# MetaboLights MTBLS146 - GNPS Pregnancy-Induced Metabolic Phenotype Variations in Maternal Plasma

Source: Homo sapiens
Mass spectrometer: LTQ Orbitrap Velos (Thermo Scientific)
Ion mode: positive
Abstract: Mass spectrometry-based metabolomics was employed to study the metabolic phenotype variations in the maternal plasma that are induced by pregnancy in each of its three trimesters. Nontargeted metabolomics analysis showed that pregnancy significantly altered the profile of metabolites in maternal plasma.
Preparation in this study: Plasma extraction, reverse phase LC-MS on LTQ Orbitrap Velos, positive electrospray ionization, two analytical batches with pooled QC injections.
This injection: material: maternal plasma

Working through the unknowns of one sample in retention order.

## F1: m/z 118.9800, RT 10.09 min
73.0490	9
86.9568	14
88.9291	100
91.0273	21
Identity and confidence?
Likely inorganic or metal-containing ion. A better scan would help confirm this.

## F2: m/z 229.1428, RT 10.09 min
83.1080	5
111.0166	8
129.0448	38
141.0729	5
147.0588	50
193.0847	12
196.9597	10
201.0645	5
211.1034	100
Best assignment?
Ion formula C12H21O4+; adduct and structure open. A better scan would help confirm this. Much of the strong signal is not assigned to this ion.

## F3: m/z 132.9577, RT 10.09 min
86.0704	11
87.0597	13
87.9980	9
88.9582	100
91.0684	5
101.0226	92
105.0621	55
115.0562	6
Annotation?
Likely inorganic or metal-containing ion. A better scan would help confirm this.
